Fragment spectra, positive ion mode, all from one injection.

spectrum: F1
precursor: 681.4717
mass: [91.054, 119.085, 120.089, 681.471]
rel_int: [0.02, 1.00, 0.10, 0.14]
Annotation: Ion formula probably C42H65O7+. Another ion of the same compound would help confirm this. (p = 0.71). Eluted at 20.0 min.
Assigned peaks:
119.085 C9H11+
681.471 C42H65O7+ precursor

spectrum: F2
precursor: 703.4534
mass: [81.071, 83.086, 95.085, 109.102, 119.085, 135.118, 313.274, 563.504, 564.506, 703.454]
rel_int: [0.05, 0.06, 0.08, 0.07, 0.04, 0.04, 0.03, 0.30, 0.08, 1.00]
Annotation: Ion formula probably C42H64NaO7+. Another ion of the same compound would help confirm this. Eluted at 20.0 min.

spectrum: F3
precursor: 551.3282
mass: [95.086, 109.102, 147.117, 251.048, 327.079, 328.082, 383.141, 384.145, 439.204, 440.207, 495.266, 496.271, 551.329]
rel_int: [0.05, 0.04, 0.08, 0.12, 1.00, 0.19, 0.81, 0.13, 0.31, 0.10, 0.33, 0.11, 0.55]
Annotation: Tentatively bis(2,4-ditert-butylphenyl) phenyl phosphate, CC(C)(C)c1ccc(OP(=O)(Oc2ccccc2)Oc2ccc(C(C)(C)C)cc2C(C)(C)C)c(C(C)(C)C)c1 (C34H47O4P, [M+H]+). (p = 0.68). Eluted at 19.2 min.
Assigned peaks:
95.086 C7H11+
147.117 C11H15+
251.048 C12H12O4P+
327.079 C18H16O4P+
383.141 C22H24O4P+
439.204 C26H32O4P+
495.266 C30H40O4P+ (loss of C4H8)
551.329 C34H48O4P+ precursor
Structure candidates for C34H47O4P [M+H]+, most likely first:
0.68 bis(2,4-ditert-butylphenyl) phenyl phosphate, CC(C)(C)c1ccc(OP(=O)(Oc2ccccc2)Oc2ccc(C(C)(C)C)cc2C(C)(C)C)c(C(C)(C)C)c1
0.32 something else

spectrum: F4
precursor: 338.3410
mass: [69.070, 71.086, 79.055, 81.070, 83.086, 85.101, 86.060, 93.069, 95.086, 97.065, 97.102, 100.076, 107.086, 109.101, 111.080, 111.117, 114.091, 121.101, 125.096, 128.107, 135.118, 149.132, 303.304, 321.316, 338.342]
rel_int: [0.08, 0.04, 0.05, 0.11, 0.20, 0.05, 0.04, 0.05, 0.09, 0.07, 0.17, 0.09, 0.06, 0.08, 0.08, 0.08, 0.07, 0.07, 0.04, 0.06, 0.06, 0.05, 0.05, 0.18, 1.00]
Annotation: Likely formula C22H43NO ([M+H]+, ion C22H44NO+). (p = 0.95). Eluted at 19.2 min.
Assigned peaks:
69.070 C5H9+
71.086 C5H11+
79.055 C6H7+
81.070 C6H9+
83.086 C6H11+
85.101 C6H13+
86.060 C4H8NO+
93.069 C7H9+
95.086 C7H11+
97.065 C6H9O+
97.102 C7H13+
100.076 C5H10NO+
107.086 C8H11+
109.101 C8H13+
111.080 C7H11O+
111.117 C8H15+
114.091 C6H12NO+
121.101 C9H13+
125.096 C8H13O+
128.107 C7H14NO+
135.118 C10H15+
149.132 C11H17+
321.316 C22H41O+ (loss of NH3)
338.342 C22H44NO+ precursor

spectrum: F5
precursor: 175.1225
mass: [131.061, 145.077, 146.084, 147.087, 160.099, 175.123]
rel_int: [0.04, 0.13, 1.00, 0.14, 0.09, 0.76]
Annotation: Likely formula C11H14N2 ([M+H]+, ion C11H15N2+). (p = 0.90). Eluted at 19.3 min.
Assigned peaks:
131.061 C8H7N2+ (loss of C3H8)
145.077 C9H9N2+ (loss of C2H6)
146.084 C9H10N2+•
175.123 C11H15N2+ precursor
Structure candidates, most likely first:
0.19 6-methyl-2-propyl-1H-benzimidazole, CCCc1nc2ccc(C)cc2[nH]1 as [M+H]+
0.03 1-ethyl-2,3-dimethylbenzimidazol-3-ium, CCn1c(C)[n+](C)c2ccccc21 as [M]+
0.78 something else

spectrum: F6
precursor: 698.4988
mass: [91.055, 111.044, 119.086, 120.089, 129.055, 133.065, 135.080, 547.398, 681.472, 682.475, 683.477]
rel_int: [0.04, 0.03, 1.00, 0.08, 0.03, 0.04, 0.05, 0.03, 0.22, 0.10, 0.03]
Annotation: Likely formula C42H64O7 ([M+NH4]+, ion C42H68NO7+). (p = 0.72). Eluted at 20.0 min.
Assigned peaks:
119.086 C9H11+
135.080 C9H11O+
681.472 C42H65O7+ (loss of NH3)
Structure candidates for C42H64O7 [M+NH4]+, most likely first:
0.33 CCCCCCCCCCCCCCCCCC(=O)OCC(O)C1OC(c2ccc(C)c(C)c2)OC2COC(c3ccc(C)c(C)c3)OC21
0.67 something else

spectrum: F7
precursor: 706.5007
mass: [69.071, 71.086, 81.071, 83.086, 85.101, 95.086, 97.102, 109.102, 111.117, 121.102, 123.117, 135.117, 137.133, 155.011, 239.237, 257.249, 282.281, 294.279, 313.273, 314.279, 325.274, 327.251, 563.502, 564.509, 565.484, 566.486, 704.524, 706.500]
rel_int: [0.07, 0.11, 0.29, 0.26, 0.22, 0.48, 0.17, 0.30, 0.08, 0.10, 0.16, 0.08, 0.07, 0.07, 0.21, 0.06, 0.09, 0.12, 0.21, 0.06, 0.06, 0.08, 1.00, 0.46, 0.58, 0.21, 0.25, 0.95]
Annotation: A weak lead: PE 32:1;O, C37H72NO9P, [M+H]+. (p = 0.78). Eluted at 19.1 min.
Assigned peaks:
69.071 C5H9+
71.086 C5H11+
81.071 C6H9+
83.086 C6H11+
85.101 C6H13+
95.086 C7H11+
97.102 C7H13+
109.102 C8H13+
111.117 C8H15+
121.102 C9H13+
123.117 C9H15+
135.117 C10H15+
137.133 C10H17+
155.011 C3H8O5P+
239.237 C16H31O+
257.249 C16H33O2+
282.281 C18H36NO+
294.279 C19H36NO+
325.274 C20H37O3+
563.502 C36H67O4+
565.484 C35H65O5+
706.500 C37H73NO9P+ precursor

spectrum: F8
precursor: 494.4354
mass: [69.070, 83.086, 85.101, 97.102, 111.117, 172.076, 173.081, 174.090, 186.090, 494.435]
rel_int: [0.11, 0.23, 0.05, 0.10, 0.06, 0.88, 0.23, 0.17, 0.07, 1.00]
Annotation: Low-mass fragments fit 111.117 C8H15+, 97.102 C7H13+, 85.101 C6H13+, 83.086 C6H11+, 69.070 C5H9+. No formula scored well. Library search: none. Eluted at 19.7 min.

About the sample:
Organism: Burkholderia cenocepacia
Instrument: impact II
Preparation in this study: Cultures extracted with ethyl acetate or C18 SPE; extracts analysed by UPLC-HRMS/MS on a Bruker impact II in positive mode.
This injection: medium: M9 minimal medium; extract: ethyl acetate; strain: J2315; method: positive mode, impact II
Title: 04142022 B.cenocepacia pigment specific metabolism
